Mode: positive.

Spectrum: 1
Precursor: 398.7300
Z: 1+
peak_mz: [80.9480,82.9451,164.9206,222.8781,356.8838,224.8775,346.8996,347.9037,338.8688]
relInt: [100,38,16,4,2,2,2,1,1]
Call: Reads as inorganic or metal-containing ion. (p = 0.80). Retention 0.3 min.

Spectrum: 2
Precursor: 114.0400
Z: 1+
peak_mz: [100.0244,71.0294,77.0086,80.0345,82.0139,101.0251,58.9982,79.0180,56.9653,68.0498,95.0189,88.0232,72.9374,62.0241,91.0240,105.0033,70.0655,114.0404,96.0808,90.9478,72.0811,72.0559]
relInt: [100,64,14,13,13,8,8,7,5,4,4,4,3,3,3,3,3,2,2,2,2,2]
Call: Losses from the precursor: CH4O to 82.0139. Retention 0.3 min.

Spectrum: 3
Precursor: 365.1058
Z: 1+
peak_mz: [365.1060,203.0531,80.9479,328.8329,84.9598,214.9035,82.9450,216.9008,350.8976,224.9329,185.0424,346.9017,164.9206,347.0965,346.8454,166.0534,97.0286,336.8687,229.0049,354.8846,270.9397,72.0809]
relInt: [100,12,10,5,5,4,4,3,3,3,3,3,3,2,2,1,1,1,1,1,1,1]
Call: Tentative composition C12H22NaO11+. Retention 0.3 min.

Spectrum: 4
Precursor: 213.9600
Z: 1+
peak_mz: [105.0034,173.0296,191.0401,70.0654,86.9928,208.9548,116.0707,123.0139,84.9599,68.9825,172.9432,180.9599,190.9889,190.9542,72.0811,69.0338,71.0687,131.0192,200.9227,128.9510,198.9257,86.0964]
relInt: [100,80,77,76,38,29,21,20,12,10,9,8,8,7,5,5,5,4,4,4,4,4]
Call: Unassigned. Retention 0.4 min.

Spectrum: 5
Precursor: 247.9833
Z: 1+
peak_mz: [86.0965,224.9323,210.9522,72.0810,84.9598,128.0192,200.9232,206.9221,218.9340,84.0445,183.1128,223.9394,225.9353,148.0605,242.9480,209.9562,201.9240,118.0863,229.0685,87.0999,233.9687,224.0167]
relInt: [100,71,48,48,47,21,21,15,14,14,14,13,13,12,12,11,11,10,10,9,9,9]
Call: No confident match or formula. Retention 0.4 min.

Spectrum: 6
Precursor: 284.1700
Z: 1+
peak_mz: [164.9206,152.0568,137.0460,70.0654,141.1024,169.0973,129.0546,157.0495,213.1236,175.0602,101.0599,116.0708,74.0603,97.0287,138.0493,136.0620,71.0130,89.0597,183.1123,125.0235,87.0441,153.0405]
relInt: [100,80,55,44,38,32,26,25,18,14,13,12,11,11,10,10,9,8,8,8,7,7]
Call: Ion formula C11H26NO7+; adduct and structure open. This scan alone may not settle the call. Retention 0.4 min.

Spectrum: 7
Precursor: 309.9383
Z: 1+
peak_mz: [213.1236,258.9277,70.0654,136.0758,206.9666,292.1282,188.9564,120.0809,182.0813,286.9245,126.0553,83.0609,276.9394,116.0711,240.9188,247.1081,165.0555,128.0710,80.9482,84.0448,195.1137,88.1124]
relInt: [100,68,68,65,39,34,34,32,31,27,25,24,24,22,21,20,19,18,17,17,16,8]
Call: Reads as inorganic or metal-containing ion. This scan alone may not settle the call. (p = 0.78). Retention 0.5 min.

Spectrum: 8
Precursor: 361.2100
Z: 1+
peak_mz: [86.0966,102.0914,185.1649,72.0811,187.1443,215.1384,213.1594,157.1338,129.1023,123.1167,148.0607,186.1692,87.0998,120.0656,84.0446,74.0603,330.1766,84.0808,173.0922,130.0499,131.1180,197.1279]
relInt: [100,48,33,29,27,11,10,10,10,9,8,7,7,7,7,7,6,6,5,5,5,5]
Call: C15H29N4O6+; most likely C15H28N4O6 as [M+H]+. No structure assigned. (p = 0.89). Retention 0.5 min.
Peaks:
  72.0811 = C4H10N+
  74.0603 = C3H8NO+
  84.0446 = C4H6NO+
  84.0808 = C5H10N+
  86.0966 = C5H12N+
  102.0914 = C5H12NO+
  120.0656 = C4H10NO3+
  123.1167 = C9H15+
  129.1023 = C6H13N2O+
  130.0499 = C5H8NO3+
  131.1180 = C6H15N2O+
  148.0607 = C5H10NO4+
  157.1338 = C8H17N2O+
  173.0922 = C7H13N2O3+
  185.1649 = C10H21N2O+
  187.1443 = C9H19N2O2+
  197.1279 = C10H17N2O2+
  213.1594 = C11H21N2O2+
  215.1384 = C10H19N2O3+

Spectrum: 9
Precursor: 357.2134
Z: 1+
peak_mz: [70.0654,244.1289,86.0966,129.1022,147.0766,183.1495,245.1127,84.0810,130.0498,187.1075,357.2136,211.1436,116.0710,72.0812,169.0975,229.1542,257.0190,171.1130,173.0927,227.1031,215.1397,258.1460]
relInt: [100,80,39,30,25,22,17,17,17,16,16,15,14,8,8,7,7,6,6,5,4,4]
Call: [M+H]+ of C16H28N4O5; a weak lead is Ile-Pro-Gln, CCC(C)C(N)C(=O)N1CCCC1C(=O)NC(CCC(N)=O)C(=O)O or something close to it. (p = 0.52). Retention 0.6 min.
Peaks:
  70.0654 = C4H8N+
  72.0812 = C4H10N+
  84.0810 = C5H10N+
  86.0966 = C5H12N+
  116.0710 = C5H10NO2+
  129.1022 = C6H13N2O+
  130.0498 = C5H8NO3+
  147.0766 = C5H11N2O3+
  169.0975 = C8H13N2O2+
  171.1130 = C8H15N2O2+
  173.0927 = C7H13N2O3+
  183.1495 = C10H19N2O+
  187.1075 = C8H15N2O3+
  211.1436 = C11H19N2O2+
  215.1397 = C10H19N2O3+
  227.1031 = C10H15N2O4+
  229.1542 = C11H21N2O3+
  244.1289 = C10H18N3O4+
  245.1127 = C10H17N2O5+
  258.1460 = C11H20N3O4+ (loss of C5H9NO)
  357.2136 = precursor
Possible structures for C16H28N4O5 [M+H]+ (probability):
  Leu-Pro-Gln, CC(C)CC(N)C(=O)N1CCCC1C(=O)NC(CCC(N)=O)C(=O)O: 24%
  Ile-Pro-Gln, CCC(C)C(N)C(=O)N1CCCC1C(=O)NC(CCC(N)=O)C(=O)O: 15%
  not listed: 61%

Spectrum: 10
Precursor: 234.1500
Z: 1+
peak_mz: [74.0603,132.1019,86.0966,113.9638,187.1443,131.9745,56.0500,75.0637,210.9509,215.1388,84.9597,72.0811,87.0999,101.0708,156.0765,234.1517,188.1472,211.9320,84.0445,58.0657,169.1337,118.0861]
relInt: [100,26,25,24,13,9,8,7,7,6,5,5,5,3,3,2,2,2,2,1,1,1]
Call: Low-mass fragments fit 86.0966 C5H12N+, 74.0603 C3H8NO+, 56.0500 C3H6N+. Commonly read as 86.0966 (leucine or isoleucine immonium), though other structures fit. Retention 0.7 min.

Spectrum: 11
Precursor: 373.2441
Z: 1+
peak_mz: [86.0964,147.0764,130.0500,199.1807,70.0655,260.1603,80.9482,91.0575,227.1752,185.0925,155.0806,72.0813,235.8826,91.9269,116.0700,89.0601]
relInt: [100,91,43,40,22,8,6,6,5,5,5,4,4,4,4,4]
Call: [M+H]+ of C17H32N4O5; a weak lead is Ile-Ile-Gln, CCC(C)C(N)C(=O)NC(C(=O)NC(CCC(N)=O)C(=O)O)C(C)CC or something close to it. (p = 0.52). Retention 0.7 min.
Peaks:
  70.0655 = C4H8N+
  72.0813 = C4H10N+
  86.0964 = C5H12N+
  130.0500 = C5H8NO3+
  147.0764 = C5H11N2O3+
  185.0925 = C8H13N2O3+
  199.1807 = C11H23N2O+
  227.1752 = C12H23N2O2+
  260.1603 = C11H22N3O4+
Possible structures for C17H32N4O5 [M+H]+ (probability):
  Ile-Ile-Gln, CCC(C)C(N)C(=O)NC(C(=O)NC(CCC(N)=O)C(=O)O)C(C)CC: 12%
  Ile-Leu-Gln, CCC(C)C(N)C(=O)NC(CC(C)C)C(=O)NC(CCC(N)=O)C(=O)O: 4%
  Leu-Leu-Gln, CC(C)CC(N)C(=O)NC(CC(C)C)C(=O)NC(CCC(N)=O)C(=O)O: 3%
  not listed: 81%

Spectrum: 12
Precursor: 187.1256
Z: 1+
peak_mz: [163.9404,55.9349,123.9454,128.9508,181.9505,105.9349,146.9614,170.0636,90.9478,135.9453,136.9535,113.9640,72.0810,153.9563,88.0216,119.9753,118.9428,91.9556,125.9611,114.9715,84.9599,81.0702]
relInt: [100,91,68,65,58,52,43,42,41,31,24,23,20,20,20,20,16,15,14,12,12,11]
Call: Reads as inorganic or metal-containing ion. This scan alone may not settle the call. (p = 0.78). Retention 0.8 min.

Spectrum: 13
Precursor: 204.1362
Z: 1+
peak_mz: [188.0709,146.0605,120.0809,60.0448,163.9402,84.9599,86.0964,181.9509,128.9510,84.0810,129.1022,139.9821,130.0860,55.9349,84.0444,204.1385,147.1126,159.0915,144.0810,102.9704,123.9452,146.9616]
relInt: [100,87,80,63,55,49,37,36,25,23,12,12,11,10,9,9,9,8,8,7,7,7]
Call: Low-mass fragments fit 159.0915 C10H11N2+, 144.0810 C10H10N+, 86.0964 C5H12N+, 84.0810 C5H10N+, 84.0444 C4H6NO+, 60.0448 C2H6NO+. Commonly read as 86.0964 (leucine or isoleucine immonium), 84.0810 (lysine or pipecolate immonium), though other structures fit. Retention 1.0 min.

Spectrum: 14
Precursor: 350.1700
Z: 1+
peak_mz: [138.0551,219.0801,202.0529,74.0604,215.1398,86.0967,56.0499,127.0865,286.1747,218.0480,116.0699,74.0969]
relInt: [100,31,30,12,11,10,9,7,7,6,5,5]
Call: Low-mass fragments fit 116.0699 C5H10NO2+, 86.0967 C5H12N+, 74.0969 C4H12N+, 74.0604 C3H8NO+, 56.0499 C3H6N+. Ranked ion formulas (unconfirmed): C17H24N3O5+ (score 0.40, explains 94%). Retention 1.1 min.

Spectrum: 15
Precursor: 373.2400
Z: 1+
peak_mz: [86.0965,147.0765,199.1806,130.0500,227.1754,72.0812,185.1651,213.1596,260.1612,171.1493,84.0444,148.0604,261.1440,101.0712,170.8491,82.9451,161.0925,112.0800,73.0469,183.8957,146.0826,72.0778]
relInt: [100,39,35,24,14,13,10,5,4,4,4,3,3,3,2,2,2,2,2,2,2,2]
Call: Low-mass fragments fit 147.0765 C5H11N2O3+, 130.0500 C5H8NO3+, 86.0965 C5H12N+, 72.0812 C4H10N+. Commonly read as 86.0965 (leucine or isoleucine immonium), though other structures fit. Retention 1.3 min.

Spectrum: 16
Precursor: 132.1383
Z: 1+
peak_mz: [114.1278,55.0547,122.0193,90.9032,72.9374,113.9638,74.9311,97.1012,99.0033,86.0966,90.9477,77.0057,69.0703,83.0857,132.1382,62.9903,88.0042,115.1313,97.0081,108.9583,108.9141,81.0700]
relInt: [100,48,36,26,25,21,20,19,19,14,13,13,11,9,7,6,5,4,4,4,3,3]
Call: C7H18NO+; most likely C7H17NO as [M+H]+. No structure assigned. (p = 0.82). Retention 1.3 min.
Peaks:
  55.0547 = C4H7+ (loss of C3H11NO)
  69.0703 = C5H9+ (loss of C2H9NO)
  83.0857 = C6H11+ (loss of CH7NO)
  86.0966 = C5H12N+ (loss of C2H6O)
  97.1012 = C7H13+ (loss of H2O + NH3)
  114.1278 = C7H16N+ (loss of H2O)
  132.1382 = precursor

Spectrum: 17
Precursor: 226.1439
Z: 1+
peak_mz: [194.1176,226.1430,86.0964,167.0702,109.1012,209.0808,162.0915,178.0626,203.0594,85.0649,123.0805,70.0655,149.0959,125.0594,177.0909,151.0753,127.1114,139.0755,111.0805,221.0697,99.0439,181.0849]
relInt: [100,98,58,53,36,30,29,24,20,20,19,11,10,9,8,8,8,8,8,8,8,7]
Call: Tentative composition C12H20NO3+. (p = 0.83). Retention 1.6 min.
Peaks:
  70.0655 = C4H8N+
  85.0649 = C5H9O+
  86.0964 = C5H12N+
  99.0439 = C5H7O2+
  109.1012 = C8H13+
  111.0805 = C7H11O+
  123.0805 = C8H11O+
  125.0594 = C7H9O2+
  127.1114 = C8H15O+ (loss of C4H5NO2)
  139.0755 = C8H11O2+ (loss of C4H9NO)
  149.0959 = C10H13O+ (loss of C2H7NO2)
  151.0753 = C9H11O2+ (loss of C3H9NO)
  162.0915 = C10H12NO+ (loss of C2H8O2)
  167.0702 = C9H11O3+ (loss of C3H9N)
  177.0909 = C11H13O2+ (loss of CH7NO)
  194.1176 = C11H16NO2+ (loss of CH4O)
  226.1430 = precursor

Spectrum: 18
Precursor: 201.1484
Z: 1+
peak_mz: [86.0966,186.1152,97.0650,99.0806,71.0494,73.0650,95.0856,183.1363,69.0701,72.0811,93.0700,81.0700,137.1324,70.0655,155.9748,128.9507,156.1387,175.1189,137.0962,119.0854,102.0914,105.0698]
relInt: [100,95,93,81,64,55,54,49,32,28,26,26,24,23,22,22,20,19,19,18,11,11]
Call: Losses from the precursor: CH2O2 + H2O to 137.1324. Low-mass fragments fit 156.1387 C9H18NO+, 137.1324 C10H17+, 99.0806 C6H11O+, 97.0650 C6H9O+, 95.0856 C7H11+, 81.0700 C6H9+, 73.0650 C4H9O+, 71.0494 C4H7O+, 69.0701 C5H9+. Retention 1.8 min.

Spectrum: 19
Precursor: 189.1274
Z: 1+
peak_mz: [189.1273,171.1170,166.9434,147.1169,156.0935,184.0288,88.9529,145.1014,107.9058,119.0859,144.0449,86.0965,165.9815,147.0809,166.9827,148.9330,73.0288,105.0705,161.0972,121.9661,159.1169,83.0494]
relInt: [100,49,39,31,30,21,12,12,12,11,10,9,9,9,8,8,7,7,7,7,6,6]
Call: Losses from the precursor: H2O to 171.1170, C2H4 to 161.0972, C2H2O to 147.1169, C3H6 to 147.0809. Low-mass fragments fit 171.1170 C13H15+, 159.1169 C12H15+, 147.1169 C11H15+, 145.1014 C11H13+, 119.0859 C9H11+, 105.0705 C8H9+, 83.0494 C5H7O+. Retention 2.0 min.

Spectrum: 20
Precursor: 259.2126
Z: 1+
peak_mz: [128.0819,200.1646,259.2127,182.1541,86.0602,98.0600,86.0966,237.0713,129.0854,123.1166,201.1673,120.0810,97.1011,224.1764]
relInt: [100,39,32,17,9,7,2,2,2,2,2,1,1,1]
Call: Ranked ion formulas (unconfirmed): C12H27N4O2+ (score 0.69, explains 89%). The first would be C12H26N4O2 as [M+H]+. If C12H27N4O2+: fragment formulas: 200.1646 C11H22NO2+, 182.1541 C11H20NO+, 128.0819 C5H10N3O+, 98.0600 C5H8NO+, 86.0602 C4H8NO+. Retention 2.0 min.

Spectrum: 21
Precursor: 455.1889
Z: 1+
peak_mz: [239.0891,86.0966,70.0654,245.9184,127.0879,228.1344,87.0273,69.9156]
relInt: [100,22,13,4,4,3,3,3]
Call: Tentative composition C21H28N4NaO6+. Another ion of the same compound would help confirm this. (p = 0.66). Retention 2.1 min.
Peaks:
  70.0654 = C4H8N+
  86.0966 = C5H12N+
  239.0891 = C10H16NaO5+

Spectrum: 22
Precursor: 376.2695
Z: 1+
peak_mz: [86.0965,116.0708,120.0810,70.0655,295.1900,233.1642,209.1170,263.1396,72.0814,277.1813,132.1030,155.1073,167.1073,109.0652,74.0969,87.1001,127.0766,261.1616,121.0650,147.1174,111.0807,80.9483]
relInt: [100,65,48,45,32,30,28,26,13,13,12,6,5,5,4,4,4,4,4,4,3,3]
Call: Tentative composition C19H38NO6+. This spectrum alone may not be enough to confirm it. (p = 0.55). Retention 2.1 min.
Peaks:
  109.0652 = C7H9O+
  155.1073 = C9H15O2+
  167.1073 = C10H15O2+
  277.1813 = C17H25O3+ (loss of C2H13NO3)
  295.1900 = C17H27O4+ (loss of C2H11NO2)

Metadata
Source given for the study: environmental samples
Mass spectrometer: Q Exactive
Preparation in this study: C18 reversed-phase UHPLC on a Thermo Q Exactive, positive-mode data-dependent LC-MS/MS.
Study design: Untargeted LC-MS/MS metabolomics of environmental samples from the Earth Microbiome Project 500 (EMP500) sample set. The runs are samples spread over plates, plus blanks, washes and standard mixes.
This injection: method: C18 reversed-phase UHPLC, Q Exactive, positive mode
Data set: EMP 500 Metabolomics
